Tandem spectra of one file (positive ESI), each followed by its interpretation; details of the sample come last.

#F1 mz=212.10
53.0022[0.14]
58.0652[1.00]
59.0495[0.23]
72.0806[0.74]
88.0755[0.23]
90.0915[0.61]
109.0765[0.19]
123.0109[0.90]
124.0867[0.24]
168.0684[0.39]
Fragments with one fitting formula: 90.0915 C4H12NO+, 88.0755 C4H10NO+, 72.0806 C4H10N+, 59.0495 C3H7O+, 58.0652 C3H8N+. RT = 5.9 min

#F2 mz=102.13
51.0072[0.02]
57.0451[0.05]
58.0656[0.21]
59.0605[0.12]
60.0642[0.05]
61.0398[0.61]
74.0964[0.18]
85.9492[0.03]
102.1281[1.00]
Fragments with one fitting formula: 58.0656 C3H8N+. RT = 6.1 min

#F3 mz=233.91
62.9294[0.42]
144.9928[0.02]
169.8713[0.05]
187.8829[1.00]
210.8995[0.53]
Reads as inorganic or metal-containing ion. RT = 6.0 min

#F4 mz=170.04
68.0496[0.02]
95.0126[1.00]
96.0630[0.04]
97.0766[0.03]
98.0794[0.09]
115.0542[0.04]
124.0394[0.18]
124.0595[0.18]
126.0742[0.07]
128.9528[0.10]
Fragments with one fitting formula: 95.0126 C5H3O2+. RT = 6.1 min

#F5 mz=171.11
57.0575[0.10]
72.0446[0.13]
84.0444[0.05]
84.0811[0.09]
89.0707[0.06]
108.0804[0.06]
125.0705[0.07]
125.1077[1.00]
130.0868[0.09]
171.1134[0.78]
Fragments with one fitting formula: 125.0705 C6H9N2O+, 89.0707 C3H9N2O+. RT = 6.0 min

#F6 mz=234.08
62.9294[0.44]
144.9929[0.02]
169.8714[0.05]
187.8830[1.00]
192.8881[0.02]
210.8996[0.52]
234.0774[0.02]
Reads as inorganic or metal-containing ion. RT = 6.0 min

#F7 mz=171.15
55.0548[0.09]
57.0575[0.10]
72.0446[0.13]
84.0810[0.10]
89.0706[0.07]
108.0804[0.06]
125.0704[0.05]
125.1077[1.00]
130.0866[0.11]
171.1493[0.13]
Fragments with one fitting formula: 125.1077 C7H13N2+, 89.0706 C3H9N2O+, 84.0810 C5H10N+, 72.0446 C3H6NO+. RT = 6.0 min

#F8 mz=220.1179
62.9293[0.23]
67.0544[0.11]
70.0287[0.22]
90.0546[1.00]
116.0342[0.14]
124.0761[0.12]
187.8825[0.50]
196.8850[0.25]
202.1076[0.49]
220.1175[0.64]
Fragments with one fitting formula: 116.0342 C4H6NO3+, 90.0546 C3H8NO2+, 70.0287 C3H4NO+, 67.0544 C5H7+. RT = 6.0 min

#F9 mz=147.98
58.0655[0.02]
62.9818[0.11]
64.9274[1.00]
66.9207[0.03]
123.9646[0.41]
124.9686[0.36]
Reads as inorganic or metal-containing ion. RT = 6.0 min

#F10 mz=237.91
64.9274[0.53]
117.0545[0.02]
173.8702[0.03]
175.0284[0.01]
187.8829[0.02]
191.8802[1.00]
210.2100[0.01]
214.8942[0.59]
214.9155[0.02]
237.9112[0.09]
Reads as inorganic or metal-containing ion. RT = 5.9 min

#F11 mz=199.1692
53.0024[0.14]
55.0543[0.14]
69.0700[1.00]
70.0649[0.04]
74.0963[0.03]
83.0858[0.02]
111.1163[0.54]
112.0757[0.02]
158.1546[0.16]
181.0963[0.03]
Fragments with one fitting formula: 111.1163 C8H15+, 69.0700 C5H9+, 55.0543 C4H7+. RT = 5.9 min

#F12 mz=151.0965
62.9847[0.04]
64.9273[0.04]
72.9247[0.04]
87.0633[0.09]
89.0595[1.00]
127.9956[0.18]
Fragments with one fitting formula: 89.0595 C4H9O2+. RT = 6.1 min

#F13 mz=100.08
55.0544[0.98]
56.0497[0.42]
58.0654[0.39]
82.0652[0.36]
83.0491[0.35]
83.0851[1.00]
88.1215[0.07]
Unassigned. RT = 6.0 min

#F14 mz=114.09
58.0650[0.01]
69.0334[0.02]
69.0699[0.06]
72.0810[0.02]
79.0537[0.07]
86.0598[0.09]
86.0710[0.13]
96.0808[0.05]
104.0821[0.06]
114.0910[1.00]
Fragments with one fitting formula: 96.0808 C6H10N+, 86.0710 C3H8N3+, 86.0598 C4H8NO+, 69.0699 C5H9+, 69.0334 C4H5O+. RT = 5.9 min

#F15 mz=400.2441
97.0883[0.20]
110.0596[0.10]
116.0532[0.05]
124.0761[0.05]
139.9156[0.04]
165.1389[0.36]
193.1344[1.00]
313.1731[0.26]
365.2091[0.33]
Fragments with one fitting formula: 165.1389 C10H17N2+, 110.0596 C6H8NO+. RT = 6.1 min

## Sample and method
Organism: Homo sapiens
Instrument: Q Exactive
Study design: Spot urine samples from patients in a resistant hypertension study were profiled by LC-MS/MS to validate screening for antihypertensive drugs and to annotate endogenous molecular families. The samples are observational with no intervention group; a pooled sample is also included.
Sample metadata: smoking: ExSmoker; clinical group: resistant hypertension patients; extract: chloroform/methanol/water (1:3:1); method: pHILIC, Q Exactive, positive mode MS/MS; material: urine
Title: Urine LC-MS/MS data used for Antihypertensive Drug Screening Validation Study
